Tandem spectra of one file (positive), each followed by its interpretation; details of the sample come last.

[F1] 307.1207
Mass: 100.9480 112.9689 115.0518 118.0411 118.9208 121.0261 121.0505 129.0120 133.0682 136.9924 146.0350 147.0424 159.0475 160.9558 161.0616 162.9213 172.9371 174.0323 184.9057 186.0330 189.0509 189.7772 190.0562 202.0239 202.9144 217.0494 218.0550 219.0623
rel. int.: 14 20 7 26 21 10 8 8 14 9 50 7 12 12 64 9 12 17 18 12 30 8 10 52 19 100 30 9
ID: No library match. No formula scored well. Mass differences fit C6H10O4 to 161.0616. Small ions: 146.0350 C7H4N3O+, 121.0505 C4H9O4+. Retention 722 s.

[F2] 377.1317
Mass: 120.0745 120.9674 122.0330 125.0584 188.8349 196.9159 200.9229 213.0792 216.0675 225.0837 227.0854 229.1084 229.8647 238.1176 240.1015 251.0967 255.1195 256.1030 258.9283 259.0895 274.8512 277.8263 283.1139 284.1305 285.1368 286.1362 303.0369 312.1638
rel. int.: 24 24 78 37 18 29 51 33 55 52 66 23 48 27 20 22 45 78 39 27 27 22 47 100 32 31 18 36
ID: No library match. Ranked ion formulas (unconfirmed): C19H19F2N2O4+ (64% of fragment height). Retention 728 s.

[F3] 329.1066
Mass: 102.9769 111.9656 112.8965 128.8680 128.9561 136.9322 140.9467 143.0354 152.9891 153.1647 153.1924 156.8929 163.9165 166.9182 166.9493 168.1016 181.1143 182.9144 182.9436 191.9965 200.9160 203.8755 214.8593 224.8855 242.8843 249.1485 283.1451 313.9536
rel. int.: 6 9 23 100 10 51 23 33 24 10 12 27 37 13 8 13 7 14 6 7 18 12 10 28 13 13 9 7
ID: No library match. No formula scored well. Mass differences fit SO3 to 249.1485. Retention 731 s.

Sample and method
Listed for the study as a whole: Human, Rat, Mouse, Monkey
Instrument: 6530 QTOF/MS
Time: 4 h
Material: liver microsomes
Title: sildenafil citrate in vitro metabolism data at human, rat, mouse, monkey, dog microsome
